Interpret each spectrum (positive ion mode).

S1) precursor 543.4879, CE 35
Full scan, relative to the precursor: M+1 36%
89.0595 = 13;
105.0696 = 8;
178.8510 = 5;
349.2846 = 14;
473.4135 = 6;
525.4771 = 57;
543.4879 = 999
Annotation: Best ion formula, uncertain: C35H63N2O2+. This scan alone may not settle the call. Estimated probability 0.72. Retention 2.8 min.
Annotated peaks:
543.4879 = precursor
525.4771 = C35H61N2O+ loss of H2O
349.2846 = C21H37N2O2+
105.0696 = C8H9+

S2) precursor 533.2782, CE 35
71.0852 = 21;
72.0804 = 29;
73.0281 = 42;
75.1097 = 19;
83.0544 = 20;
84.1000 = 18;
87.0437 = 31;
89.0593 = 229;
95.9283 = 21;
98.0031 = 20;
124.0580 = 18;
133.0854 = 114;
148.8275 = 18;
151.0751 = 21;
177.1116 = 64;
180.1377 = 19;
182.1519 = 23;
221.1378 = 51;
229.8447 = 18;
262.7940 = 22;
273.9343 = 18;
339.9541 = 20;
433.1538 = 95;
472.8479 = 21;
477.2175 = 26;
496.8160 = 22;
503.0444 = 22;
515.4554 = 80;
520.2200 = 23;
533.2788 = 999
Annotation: Likely formula C35H36N2O3 ([M+H]+, ion C35H37N2O3+). Likely class: Benzopyrans. This scan alone may not settle the call. Estimated probability 0.81. The spectrum may be mixed. Retention 2.8 min.
Annotated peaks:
533.2788 = precursor
477.2175 = C31H29N2O3+ loss of C4H8
433.1538 = C28H21N2O3+
180.1377 = C11H18NO+
151.0751 = C9H11O2+
87.0437 = C4H7O2+
73.0281 = C3H5O2+
72.0804 = C4H10N+
71.0852 = C5H11+
Ranked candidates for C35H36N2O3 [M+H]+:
2-Anilino-3-methyl-6-(dibutylamino)fluoran, CCCCN(CCCC)c1ccc2c(c1)Oc1cc(C)c(Nc3ccccc3)cc1C21OC(=O)c2ccccc21 (22%)
CCCCCCN(CC)c1ccc2c(c1)Oc1cc(C)c(Nc3ccccc3)cc1C21OC(=O)c2ccccc21 (8%)
CCCCN(CCCC)c1ccc2c(c1)Oc1cc(Nc3ccccc3)c(C)cc1C21OC(=O)c2ccccc21 (3%)
CCCCN(CCCC)c1ccc2c(c1)C1(OC(=O)c3ccccc31)c1cc(Nc3ccccc3)c(C)cc1O2 (3%)
not listed (64%)

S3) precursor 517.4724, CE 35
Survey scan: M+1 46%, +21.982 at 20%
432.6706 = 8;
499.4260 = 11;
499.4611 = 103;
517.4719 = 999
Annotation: Best ion formula, uncertain: C33H61N2O2+. Estimated probability 0.66. Retention 2.8 min.
Annotated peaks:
517.4719 = precursor
499.4611 = C33H59N2O+ loss of H2O

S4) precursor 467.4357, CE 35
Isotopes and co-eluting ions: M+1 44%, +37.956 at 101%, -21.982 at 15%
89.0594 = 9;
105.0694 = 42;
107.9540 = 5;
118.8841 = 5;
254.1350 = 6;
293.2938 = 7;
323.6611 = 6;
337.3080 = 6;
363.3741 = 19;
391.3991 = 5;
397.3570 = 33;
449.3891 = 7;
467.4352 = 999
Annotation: By mass alone: 105.0694 C8H9+, 89.0594 C4H9O2+. Possible markers: 89.0594 (polyethylene glycol unit). Retention 2.8 min.

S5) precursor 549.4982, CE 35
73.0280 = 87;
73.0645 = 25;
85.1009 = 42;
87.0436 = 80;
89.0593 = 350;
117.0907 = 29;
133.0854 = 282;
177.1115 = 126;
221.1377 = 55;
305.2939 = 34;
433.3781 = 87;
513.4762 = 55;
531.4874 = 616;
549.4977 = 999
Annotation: Best ion formula, uncertain: C34H65N2O3+. Estimated probability 0.53. The spectrum may be mixed. Retention 2.8 min.
Annotated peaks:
549.4977 = precursor
531.4874 = C34H63N2O2+ loss of H2O
513.4762 = C34H61N2O+ loss of 2 H2O
433.3781 = C27H49N2O2+
305.2939 = C20H37N2+
117.0907 = C6H13O2+
87.0436 = C4H7O2+
85.1009 = C6H13+
73.0645 = C4H9O+
73.0280 = C3H5O2+
Ranked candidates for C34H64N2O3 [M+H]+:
CCCCCCCCCCCCC(O)C1CCC(C(O)CCCCCCCCCCCCc2ccnn2C)O1 (40%)
not listed (60%)

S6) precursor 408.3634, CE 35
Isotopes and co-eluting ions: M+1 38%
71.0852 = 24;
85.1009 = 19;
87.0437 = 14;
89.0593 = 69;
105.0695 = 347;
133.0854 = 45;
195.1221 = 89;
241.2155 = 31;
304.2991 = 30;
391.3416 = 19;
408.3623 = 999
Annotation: By mass alone: 105.0695 C8H9+, 89.0593 C4H9O2+, 85.1009 C6H13+, 71.0852 C5H11+. Possible markers: 89.0593 (polyethylene glycol unit). Retention 2.8 min.

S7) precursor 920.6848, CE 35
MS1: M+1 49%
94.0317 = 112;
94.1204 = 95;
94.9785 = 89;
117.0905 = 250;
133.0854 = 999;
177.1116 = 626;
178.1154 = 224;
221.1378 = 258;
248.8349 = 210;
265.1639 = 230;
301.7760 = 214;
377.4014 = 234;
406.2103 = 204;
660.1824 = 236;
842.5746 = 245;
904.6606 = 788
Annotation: Ion formula C46H98NO16+; adduct and structure open. This scan alone may not settle the call. Estimated probability 0.95. Retention 2.8 min.
Annotated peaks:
265.1639 = C12H25O6+
221.1378 = C10H21O5+
177.1116 = C8H17O4+
117.0905 = C6H13O2+

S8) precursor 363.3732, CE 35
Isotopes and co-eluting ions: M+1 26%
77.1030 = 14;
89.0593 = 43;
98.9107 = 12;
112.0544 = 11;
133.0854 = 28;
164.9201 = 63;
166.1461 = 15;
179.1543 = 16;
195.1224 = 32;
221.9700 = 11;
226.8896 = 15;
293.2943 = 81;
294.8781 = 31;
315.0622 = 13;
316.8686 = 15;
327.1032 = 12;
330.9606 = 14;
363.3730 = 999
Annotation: Best ion formula, uncertain: C24H47N2+. This ion alone may not settle the call. Retention 2.8 min.

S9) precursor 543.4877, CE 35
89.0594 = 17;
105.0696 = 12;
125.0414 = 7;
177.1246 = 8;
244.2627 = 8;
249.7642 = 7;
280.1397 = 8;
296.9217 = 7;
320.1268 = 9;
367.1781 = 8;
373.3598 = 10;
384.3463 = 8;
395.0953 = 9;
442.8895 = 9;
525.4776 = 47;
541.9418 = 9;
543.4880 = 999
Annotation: Losses from the precursor: H2O to 525.4776. By mass alone: 105.0696 C8H9+, 89.0594 C4H9O2+. Possible markers: 89.0594 (polyethylene glycol unit). Retention 2.9 min.

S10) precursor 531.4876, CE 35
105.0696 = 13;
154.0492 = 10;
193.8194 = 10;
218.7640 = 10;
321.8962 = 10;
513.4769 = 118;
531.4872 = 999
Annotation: Losses from the precursor: H2O to 513.4769. By mass alone: 154.0492 C7H8NO3+, 105.0696 C8H9+. Retention 2.9 min.

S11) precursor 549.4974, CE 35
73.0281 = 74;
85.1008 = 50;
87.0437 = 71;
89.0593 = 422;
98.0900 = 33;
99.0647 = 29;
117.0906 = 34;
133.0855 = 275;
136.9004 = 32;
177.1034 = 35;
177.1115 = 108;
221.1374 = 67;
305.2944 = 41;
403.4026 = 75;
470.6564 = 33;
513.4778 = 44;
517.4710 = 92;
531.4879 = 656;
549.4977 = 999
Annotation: Best ion formula, uncertain: C34H65N2O3+. Estimated probability 0.53. The spectrum may be mixed. Retention 2.9 min.
Annotated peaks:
549.4977 = precursor
531.4879 = C34H63N2O2+ loss of H2O
517.4710 = C33H61N2O2+ loss of CH4O
513.4778 = C34H61N2O+ loss of 2 H2O
403.4026 = C27H51N2+
305.2944 = C20H37N2+
117.0906 = C6H13O2+
87.0437 = C4H7O2+
85.1008 = C6H13+
73.0281 = C3H5O2+
Ranked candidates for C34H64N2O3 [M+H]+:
CCCCCCCCCCCCC(O)C1CCC(C(O)CCCCCCCCCCCCc2ccnn2C)O1 (40%)
not listed (60%)

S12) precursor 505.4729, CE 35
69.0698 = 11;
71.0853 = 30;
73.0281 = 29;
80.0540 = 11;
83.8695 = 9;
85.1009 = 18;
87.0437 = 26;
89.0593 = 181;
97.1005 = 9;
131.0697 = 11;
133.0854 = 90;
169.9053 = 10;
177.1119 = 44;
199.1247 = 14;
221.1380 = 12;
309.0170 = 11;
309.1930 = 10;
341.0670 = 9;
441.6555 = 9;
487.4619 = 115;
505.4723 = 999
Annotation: Losses from the precursor: H2O to 487.4619. By mass alone: 131.0697 C6H11O3+, 97.1005 C7H13+, 89.0593 C4H9O2+, 87.0437 C4H7O2+, 85.1009 C6H13+, 73.0281 C3H5O2+, 71.0853 C5H11+, 69.0698 C5H9+. Possible markers: 89.0593 (polyethylene glycol unit). The spectrum may be mixed. Retention 2.9 min.

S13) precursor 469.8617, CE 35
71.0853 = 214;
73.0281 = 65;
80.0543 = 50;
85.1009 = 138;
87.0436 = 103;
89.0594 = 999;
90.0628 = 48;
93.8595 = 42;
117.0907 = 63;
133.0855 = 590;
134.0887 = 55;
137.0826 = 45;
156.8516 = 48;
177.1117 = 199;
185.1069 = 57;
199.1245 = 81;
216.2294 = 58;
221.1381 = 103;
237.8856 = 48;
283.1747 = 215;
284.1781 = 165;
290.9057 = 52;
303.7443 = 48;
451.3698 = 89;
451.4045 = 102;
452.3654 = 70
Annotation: By mass alone: 117.0907 C6H13O2+, 89.0594 C4H9O2+, 87.0436 C4H7O2+, 85.1009 C6H13+, 73.0281 C3H5O2+, 71.0853 C5H11+. Possible markers: 89.0594 (polyethylene glycol unit). The spectrum may be mixed. Retention 2.9 min.

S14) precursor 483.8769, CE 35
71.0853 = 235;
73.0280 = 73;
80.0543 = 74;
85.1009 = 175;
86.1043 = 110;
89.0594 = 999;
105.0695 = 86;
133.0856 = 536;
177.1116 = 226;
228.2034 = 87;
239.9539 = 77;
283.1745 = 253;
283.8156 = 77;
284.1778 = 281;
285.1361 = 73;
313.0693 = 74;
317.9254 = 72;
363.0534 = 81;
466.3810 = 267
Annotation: By mass alone: 105.0695 C8H9+, 89.0594 C4H9O2+, 85.1009 C6H13+, 73.0280 C3H5O2+, 71.0853 C5H11+. Possible markers: 89.0594 (polyethylene glycol unit). The spectrum may be mixed. Retention 2.9 min.

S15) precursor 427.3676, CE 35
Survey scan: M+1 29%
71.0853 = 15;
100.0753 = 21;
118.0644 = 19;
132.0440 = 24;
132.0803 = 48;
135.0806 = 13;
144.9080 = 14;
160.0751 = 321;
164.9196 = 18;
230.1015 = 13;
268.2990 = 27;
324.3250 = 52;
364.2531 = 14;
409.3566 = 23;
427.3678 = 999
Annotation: [M+H]+ of C28H46N2O; a weak lead is CCCCCCCCC=CCCCCCCCCNCCc1c[nH]c2ccc(O)cc12 or something close to it. Estimated probability 0.54. Retention 2.9 min.
Annotated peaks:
427.3678 = precursor
409.3566 = C28H45N2+ loss of H2O
324.3250 = C21H42NO+
268.2990 = C18H38N+
160.0751 = C10H10NO+
135.0806 = C9H11O+
132.0803 = C9H10N+
132.0440 = C8H6NO+
118.0644 = C8H8N+
100.0753 = C5H10NO+
71.0853 = C5H11+
Ranked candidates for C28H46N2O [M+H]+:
CCCCCCCCC=CCCCCCCCCNCCc1c[nH]c2ccc(O)cc12 (54%)
not listed (46%)

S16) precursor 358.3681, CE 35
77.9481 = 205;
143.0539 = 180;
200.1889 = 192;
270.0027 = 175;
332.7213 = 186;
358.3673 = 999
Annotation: Best ion formula, uncertain: C22H48NO2+. This scan alone may not settle the call. Retention 2.9 min.

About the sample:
Organism: Homo sapiens
Acquired on: Obitrap ID-X Tribrid
Sample: method: reversed-phase C18, positive ESI, lipidomics; time: 219 days post-mortem; decomposition stage: Skeletonised; material: tibial bone; clinical group: deceased body donor
Title: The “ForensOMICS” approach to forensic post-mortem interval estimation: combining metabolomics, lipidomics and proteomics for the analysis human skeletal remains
